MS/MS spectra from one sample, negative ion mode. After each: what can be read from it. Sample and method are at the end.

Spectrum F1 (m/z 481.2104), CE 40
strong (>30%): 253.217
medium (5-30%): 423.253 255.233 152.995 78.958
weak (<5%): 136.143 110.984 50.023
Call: Candidate ion formulas, none certain: C24H34ClN2O6- (85% of fragment height). The spectrum may be mixed. Observed at 637 s.

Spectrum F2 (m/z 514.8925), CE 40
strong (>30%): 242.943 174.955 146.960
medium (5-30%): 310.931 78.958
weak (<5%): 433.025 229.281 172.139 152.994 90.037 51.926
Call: Likely inorganic or metal-containing ion. A better scan would help confirm this. Confidence 0.78. Observed at 643 s.

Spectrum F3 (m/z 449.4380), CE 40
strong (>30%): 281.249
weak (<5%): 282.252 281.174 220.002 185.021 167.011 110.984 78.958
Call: Candidate ion formulas, none certain: C30H57O2- (49% of fragment height). Top candidate: [M-H]- of C30H58O2. The spectrum may be mixed. Observed at 646 s.

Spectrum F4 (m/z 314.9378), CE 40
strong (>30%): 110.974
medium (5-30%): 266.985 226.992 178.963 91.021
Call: Likely inorganic or metal-containing ion. Confidence 0.65. The spectrum may be mixed. Observed at 650 s.

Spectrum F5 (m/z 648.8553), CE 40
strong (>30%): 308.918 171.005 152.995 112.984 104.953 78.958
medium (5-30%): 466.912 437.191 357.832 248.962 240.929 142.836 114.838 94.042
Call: Likely inorganic or metal-containing ion. Confidence 0.80. The spectrum may be mixed. Observed at 656 s.

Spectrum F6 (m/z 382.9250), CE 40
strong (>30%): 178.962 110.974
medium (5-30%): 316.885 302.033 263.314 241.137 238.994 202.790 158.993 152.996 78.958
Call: Likely inorganic or metal-containing ion. A better scan would help confirm this. Confidence 0.78. Observed at 657 s.

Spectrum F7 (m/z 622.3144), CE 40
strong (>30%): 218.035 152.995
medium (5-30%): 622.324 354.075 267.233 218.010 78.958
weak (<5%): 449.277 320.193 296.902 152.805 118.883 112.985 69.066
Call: Candidate ion formulas, none certain: C32H49NO9P- (76% of fragment height). Top candidate: [M-H]- of C32H50NO9P. Assuming C32H49NO9P-: assigned ions: 354.075 C15H17NO7P-, 267.233 C17H31O2-, 152.995 C3H6O5P-, 78.958 O3P-. Observed at 658 s.

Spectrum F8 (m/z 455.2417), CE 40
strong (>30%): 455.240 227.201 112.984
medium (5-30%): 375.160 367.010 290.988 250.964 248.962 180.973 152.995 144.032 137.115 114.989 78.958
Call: Ion formula C20H40O9P-; adduct and structure open. The spectrum may be mixed. Observed at 659 s.

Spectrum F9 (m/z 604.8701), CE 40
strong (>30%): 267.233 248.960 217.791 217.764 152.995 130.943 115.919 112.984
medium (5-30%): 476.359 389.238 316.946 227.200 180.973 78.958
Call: Likely inorganic or metal-containing ion. Confidence 0.65. Observed at 665 s.

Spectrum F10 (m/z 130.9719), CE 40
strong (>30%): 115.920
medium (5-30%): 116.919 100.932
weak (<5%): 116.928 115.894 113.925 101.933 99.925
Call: Likely inorganic or metal-containing ion. Confidence 0.80. The spectrum may be mixed. Observed at 670 s.

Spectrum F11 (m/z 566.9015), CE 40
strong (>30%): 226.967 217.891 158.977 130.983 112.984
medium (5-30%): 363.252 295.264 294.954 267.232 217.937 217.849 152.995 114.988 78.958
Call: Likely inorganic or metal-containing ion. Confidence 0.80. Observed at 671 s.

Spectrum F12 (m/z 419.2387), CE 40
strong (>30%): 351.251 283.264 [C18H35O2-] 112.985 [C2H2NaO4-]
medium (5-30%): 352.259 115.919
weak (<5%): 392.252 386.797 284.923 130.943
Call: Ion formula probably C22H36NaO6-. Another ion of the same compound would help confirm this. Confidence 0.68. Observed at 675 s.

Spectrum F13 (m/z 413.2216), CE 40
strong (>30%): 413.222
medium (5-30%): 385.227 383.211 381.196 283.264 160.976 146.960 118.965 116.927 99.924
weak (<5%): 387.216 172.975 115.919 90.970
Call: Mass differences fit CO to 385.227, CH2O to 383.211, CH4O to 381.196. Observed at 675 s.

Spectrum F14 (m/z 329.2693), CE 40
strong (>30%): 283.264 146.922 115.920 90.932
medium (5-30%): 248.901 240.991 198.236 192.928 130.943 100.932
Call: Ion formula C19H37O4-; adduct and structure open. Much of the strong signal is not assigned to this ion. The spectrum may be mixed. Observed at 675 s.

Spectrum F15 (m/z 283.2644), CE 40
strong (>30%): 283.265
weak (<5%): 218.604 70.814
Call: Ion formula C18H35O2-; adduct and structure open. Another ion of the same compound would help confirm this. Observed at 676 s.

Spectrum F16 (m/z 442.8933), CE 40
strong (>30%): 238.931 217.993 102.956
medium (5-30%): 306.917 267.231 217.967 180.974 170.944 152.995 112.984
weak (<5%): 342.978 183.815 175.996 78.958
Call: Likely inorganic or metal-containing ion. Confidence 0.80. Observed at 676 s.

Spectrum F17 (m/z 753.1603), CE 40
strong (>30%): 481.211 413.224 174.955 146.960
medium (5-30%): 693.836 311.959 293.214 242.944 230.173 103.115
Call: Candidate ion formulas, none certain: C24H38N2O23P- (87% of fragment height). Observed at 678 s.

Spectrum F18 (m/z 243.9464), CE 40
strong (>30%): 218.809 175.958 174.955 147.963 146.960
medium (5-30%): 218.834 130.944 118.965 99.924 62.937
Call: Likely inorganic or metal-containing ion. Confidence 0.80. Observed at 680 s.

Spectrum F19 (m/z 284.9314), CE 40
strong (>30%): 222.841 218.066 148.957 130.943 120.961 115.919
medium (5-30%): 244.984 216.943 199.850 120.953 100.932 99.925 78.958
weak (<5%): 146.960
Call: Likely inorganic or metal-containing ion. Confidence 0.80. The spectrum may be mixed. Observed at 683 s.

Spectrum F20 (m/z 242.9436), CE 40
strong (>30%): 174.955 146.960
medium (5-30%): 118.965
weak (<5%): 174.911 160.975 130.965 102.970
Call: Candidate ion formulas, none certain: C4H5O8P2- (67% of fragment height). Observed at 691 s.

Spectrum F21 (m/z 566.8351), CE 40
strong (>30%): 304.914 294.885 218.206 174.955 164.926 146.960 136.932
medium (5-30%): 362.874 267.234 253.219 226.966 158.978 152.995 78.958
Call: Likely inorganic or metal-containing ion. Confidence 0.80. Observed at 692 s.

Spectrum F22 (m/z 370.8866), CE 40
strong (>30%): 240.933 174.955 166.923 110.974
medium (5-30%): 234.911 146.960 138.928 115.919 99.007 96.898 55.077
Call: Likely inorganic or metal-containing ion. Confidence 0.80. Observed at 693 s.

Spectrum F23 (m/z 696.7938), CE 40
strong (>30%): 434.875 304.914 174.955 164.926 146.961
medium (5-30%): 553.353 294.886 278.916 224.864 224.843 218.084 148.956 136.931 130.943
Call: Likely inorganic or metal-containing ion. Confidence 0.65. Observed at 699 s.

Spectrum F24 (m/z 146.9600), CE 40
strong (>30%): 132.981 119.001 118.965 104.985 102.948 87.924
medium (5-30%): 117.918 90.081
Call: Likely inorganic or metal-containing ion. Confidence 0.65. The spectrum may be mixed. Observed at 701 s.

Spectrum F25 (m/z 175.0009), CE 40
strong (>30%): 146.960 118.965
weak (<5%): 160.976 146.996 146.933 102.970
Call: Likely inorganic or metal-containing ion. Confidence 0.80. The spectrum may be mixed. Observed at 704 s.

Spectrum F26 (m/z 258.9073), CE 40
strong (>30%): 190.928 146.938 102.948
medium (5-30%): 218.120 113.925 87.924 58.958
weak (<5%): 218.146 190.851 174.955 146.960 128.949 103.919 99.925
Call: Likely inorganic or metal-containing ion. Confidence 0.80. The spectrum may be mixed. Observed at 707 s.

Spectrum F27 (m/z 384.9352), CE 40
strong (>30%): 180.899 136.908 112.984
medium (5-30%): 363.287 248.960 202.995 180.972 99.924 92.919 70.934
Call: Likely inorganic or metal-containing ion. Confidence 0.80. Observed at 708 s.

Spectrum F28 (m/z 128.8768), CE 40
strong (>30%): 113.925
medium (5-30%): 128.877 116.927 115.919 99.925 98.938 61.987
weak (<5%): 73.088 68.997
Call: Likely inorganic or metal-containing ion. Confidence 0.80. The spectrum may be mixed. Observed at 709 s.

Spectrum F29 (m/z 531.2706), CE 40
strong (>30%): 463.282 295.264 267.232 [C17H31O2-] 227.201 [C14H27O2-] 174.955 152.995
medium (5-30%): 485.084 242.943 221.255 146.961 146.938 138.031 78.957 [O3P-] 65.986
Call: C24H45NaO9P-; most likely C23H45O7P as [M-H+HCOONa]-. No structure assigned. Another ion of the same compound would help confirm this. Confidence 0.83. Observed at 715 s.

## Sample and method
Organism or sample type: Edwardsiella tarda
Acquired on: Agilent 6470A
Material: Bacterial cells
Medium: M9 minimal medium
Treatment: exogenous L-arginine
Strain: ATCC 15947
Time: 5 h
Run details: sample source: Wild-type
Study: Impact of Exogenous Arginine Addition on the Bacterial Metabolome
